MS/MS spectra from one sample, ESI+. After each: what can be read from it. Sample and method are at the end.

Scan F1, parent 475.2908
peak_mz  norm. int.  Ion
86.097  56  C5H12N+
110.071  36  C5H8N3+
120.081  100
159.092  28  C10H11N2+
169.135  56
173.128  45  C8H17N2O2+
183.149  51  C10H19N2O+
201.123  50  C9H17N2O3+
211.143  28  C11H19N2O2+
217.137  80
229.116  29
245.131  30
301.070  30
472.255  33
Annotation: Ion formula probably C25H39N4O5+. Confidence 0.76. Retention 3.8 min.
Candidates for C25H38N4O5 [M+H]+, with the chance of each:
  CCC(C)C(NC(=O)C1CCCN1C(=O)C(N)Cc1ccccc1)C(=O)NC(C(=O)O)C(C)C: 0.15
  CCC(C)C(NC(=O)C(Cc1ccccc1)NC(=O)C1CCCN1)C(=O)NC(C(=O)O)C(C)C: 0.07
  something else: 0.78

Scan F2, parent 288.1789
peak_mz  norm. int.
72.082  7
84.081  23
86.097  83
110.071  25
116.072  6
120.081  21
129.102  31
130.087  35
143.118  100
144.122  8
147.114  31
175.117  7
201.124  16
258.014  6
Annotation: By mass alone: 143.118 C7H15N2O+, 110.071 C5H8N3+, 84.081 C5H10N+. Possible markers: 110.071 (histidine immonium), 84.081 (lysine or pipecolate immonium). Retention 2.2 min.

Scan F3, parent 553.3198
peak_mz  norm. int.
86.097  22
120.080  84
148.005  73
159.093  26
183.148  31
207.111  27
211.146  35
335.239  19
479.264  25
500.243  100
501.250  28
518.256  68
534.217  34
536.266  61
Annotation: No annotation. Retention 4.1 min.

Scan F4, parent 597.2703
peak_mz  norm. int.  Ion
138.055  4  C7H8NO2+
151.077  5
168.065  4  C8H10NO3+
285.124  4  C16H17N2O3+
297.123  64  C17H17N2O3+
298.127  13
299.136  9  C14H21NO6+•
311.139  58  C18H19N2O3+
312.142  16
313.155  6  C18H21N2O3+
423.250  23
424.256  5
523.235  5
597.271  100  C34H37N4O6+ precursor
Annotation: C34H37N4O6+; most likely C34H36N4O6 as [M+H]+. No structure assigned. Confidence 0.81. Retention 5.9 min.
Candidates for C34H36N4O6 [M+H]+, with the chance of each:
  C=CC1=C(C)C(C=c2[nH]c(=Cc3[nH]c(C=C4NC(=O)C(C)=C4C=C)c(C)c3CCC(=O)OC)c(CCC(=O)O)c2C)=NC1=O (in silico): 0.07
  C=CC1=C(C)C(C=c2[nH]c(=Cc3[nH]c(C=C4NC(=O)C(C)=C4C=C)c(C)c3CCC(=O)O)c(CCC(=O)OC)c2C)=NC1=O (in silico): 0.05
  something else: 0.88

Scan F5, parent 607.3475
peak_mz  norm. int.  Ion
357.181  100  C20H25N2O4+
358.187  46
359.191  9
480.249  7  C27H34N3O5+
481.255  6
482.264  7  C27H36N3O5+
483.271  5
605.334  16
607.348  10  C34H47N4O6+ precursor
Annotation: Ion formula probably C34H47N4O6+. Confidence 0.69. Retention 4.5 min.
Candidates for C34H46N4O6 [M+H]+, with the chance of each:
  CCC1=C(C)C(Cc2[nH]c(C=C3N=C(CC4NC(=O)C(C)C4CC)C(C)=C3CCC(=O)O)c(CCC(=O)OC)c2C)NC1=O (in silico): 0.14
  CCC1=C(C)C(Cc2[nH]c(C=C3N=C(CC4NC(=O)C(C)C4CC)C(C)=C3CCC(=O)OC)c(CCC(=O)O)c2C)NC1=O (in silico): 0.03
  something else: 0.83

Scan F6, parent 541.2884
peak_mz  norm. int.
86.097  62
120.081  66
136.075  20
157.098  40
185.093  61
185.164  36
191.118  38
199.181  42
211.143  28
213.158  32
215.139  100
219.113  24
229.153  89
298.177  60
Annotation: Unknown. Retention 3.8 min.

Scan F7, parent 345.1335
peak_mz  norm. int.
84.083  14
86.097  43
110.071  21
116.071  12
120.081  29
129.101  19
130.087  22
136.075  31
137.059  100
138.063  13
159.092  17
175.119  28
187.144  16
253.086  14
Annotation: By mass alone: 116.071 C5H10NO2+, 110.071 C5H8N3+, 86.097 C5H12N+. Possible markers: 110.071 (histidine immonium), 86.097 (leucine or isoleucine immonium). Retention 2.9 min.

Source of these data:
Source: Mus musculus
MS platform: impact
Sample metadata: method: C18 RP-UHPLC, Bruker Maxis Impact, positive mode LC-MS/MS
